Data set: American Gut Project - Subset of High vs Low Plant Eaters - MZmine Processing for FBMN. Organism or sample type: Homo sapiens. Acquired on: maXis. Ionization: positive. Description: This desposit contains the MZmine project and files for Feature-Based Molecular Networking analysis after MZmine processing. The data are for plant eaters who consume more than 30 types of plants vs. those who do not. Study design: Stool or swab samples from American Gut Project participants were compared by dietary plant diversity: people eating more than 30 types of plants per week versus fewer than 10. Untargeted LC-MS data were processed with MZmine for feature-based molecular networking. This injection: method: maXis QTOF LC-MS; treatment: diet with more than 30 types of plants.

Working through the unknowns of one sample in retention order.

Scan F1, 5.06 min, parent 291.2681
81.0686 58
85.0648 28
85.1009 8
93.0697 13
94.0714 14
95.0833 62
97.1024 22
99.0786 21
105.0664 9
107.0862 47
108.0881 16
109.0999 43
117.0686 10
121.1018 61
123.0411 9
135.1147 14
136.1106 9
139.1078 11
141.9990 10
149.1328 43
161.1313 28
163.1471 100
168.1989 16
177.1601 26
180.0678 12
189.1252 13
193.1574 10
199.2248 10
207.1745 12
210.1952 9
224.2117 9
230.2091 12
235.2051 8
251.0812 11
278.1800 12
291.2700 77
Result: Fragments with one fitting formula: 163.1471 C12H19+, 161.1313 C12H17+, 109.0999 C8H13+, 93.0697 C7H9+, 85.1009 C6H13+, 85.0648 C5H9O+, 81.0686 C6H9+. No confident formula. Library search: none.

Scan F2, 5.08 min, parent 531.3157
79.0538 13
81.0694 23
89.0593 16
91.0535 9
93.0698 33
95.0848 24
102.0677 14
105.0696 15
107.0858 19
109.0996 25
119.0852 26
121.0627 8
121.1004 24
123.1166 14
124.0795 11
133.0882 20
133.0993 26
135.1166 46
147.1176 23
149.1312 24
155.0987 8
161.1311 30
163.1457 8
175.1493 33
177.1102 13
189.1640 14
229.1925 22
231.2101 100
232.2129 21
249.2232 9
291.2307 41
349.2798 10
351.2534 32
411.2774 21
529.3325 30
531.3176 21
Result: Likely formula C27H46O10 ([M+H]+, ion C27H47O10+).
Annotated peaks: 531.3176 C27H47O10+ (precursor); 291.2307 C19H31O2+; 231.2101 C17H27+; 229.1925 C17H25+; 177.1102 C8H17O4+; 161.1311 C12H17+; 149.1312 C11H17+; 135.1166 C10H15+; 123.1166 C9H15+; 121.1004 C9H13+; 119.0852 C9H11+; 109.0996 C8H13+; 107.0858 C8H11+; 105.0696 C8H9+; 95.0848 C7H11+; 93.0698 C7H9+; 91.0535 C7H7+; 89.0593 C4H9O2+; 81.0694 C6H9+; 79.0538 C6H7+

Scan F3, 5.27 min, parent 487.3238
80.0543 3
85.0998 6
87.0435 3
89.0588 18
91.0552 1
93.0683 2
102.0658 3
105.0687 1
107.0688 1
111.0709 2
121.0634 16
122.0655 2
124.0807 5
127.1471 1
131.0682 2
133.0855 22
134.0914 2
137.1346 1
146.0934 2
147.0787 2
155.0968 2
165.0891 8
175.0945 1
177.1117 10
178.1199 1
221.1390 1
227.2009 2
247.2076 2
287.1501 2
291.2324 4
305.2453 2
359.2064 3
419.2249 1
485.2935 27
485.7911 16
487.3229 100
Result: Fragments with one fitting formula: 133.0855 C6H13O3+, 105.0687 C8H9+, 89.0588 C4H9O2+, 87.0435 C4H7O2+, 85.0998 C6H13+. Possible markers: 133.0855 (polyethylene glycol unit), 89.0588 (polyethylene glycol unit). No confident formula. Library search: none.

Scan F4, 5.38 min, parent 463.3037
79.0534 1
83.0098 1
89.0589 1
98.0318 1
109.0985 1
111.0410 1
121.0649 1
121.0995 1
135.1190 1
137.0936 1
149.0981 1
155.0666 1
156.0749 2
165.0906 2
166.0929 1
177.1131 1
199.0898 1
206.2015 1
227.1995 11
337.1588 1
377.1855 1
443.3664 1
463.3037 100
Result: Fragments with one fitting formula: 121.0649 C8H9O+, 89.0589 C4H9O2+, 79.0534 C6H7+. No confident formula. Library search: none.

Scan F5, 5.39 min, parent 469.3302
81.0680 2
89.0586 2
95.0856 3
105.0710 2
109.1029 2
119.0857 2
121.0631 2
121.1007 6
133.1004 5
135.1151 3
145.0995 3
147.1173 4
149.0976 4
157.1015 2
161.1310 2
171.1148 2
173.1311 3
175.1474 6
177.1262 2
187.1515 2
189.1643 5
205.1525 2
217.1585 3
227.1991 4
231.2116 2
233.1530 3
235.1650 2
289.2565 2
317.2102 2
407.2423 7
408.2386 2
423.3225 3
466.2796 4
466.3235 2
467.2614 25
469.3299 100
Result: Composition C30H45O4+; not identified further.

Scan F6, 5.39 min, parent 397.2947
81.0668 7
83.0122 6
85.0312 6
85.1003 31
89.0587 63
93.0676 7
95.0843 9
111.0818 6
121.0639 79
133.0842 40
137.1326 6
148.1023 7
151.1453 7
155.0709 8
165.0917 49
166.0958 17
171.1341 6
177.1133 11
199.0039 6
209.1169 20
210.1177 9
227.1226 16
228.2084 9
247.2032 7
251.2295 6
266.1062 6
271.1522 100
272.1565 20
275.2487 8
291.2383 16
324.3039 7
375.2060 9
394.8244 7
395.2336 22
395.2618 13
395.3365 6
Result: [M+H]+ of C23H40O5; a weak lead is CCCCCCC(C)(C)c1ccc(OCCOCCOCCOCCO)cc1 or something close to it.
Chance of each structure for C23H40O5 [M+H]+: CCCCCCC(C)(C)c1ccc(OCCOCCOCCOCCO)cc1: 38%; CCCC(C)(CC(C)C)c1ccc(OCCOCCOCCOCCO)cc1: 5%; CCC(C)CCC(CC)c1ccc(OCCOCCOCCOCCO)cc1: 4%; other: 53%
Annotated peaks: 271.1522 C14H23O5+ loss of C9H18; 247.2032 C17H27O+ loss of C6H14O4; 209.1169 C12H17O3+ loss of C11H24O2; 137.1326 C10H17+; 121.0639 C8H9O+; 95.0843 C7H11+; 85.1003 C6H13+; 83.0122 C4H3O2+

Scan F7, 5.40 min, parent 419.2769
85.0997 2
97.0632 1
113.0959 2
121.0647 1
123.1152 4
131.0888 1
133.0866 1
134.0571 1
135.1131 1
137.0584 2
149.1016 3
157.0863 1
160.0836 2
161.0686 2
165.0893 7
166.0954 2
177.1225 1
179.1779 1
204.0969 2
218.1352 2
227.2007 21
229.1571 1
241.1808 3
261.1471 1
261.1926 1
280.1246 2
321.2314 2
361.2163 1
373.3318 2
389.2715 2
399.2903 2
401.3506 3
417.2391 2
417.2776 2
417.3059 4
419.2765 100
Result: [M+Na]+ of C23H40O5; a weak lead is CCCCCCC(C)(C)c1ccc(OCCOCCOCCOCCO)cc1 or something close to it. This ion alone may not settle the call.
Annotated peaks: 419.2765 C23H40NaO5+ (precursor); 229.1571 C16H21O+ loss of C7H19NaO4; 227.2007 C14H27O2+ loss of C9H13NaO3; 179.1779 C13H23+; 165.0893 C10H13O2+; 137.0584 C8H9O2+; 123.1152 C9H15+; 121.0647 C8H9O+; 113.0959 C7H13O+

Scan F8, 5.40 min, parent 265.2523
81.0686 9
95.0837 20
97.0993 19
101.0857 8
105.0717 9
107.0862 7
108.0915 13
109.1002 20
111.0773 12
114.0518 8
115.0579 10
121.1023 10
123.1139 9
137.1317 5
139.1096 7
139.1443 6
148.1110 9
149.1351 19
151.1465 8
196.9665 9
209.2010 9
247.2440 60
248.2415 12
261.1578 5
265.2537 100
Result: Fragments with one fitting formula: 151.1465 C11H19+, 137.1317 C10H17+, 109.1002 C8H13+, 81.0686 C6H9+. No confident formula. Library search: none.
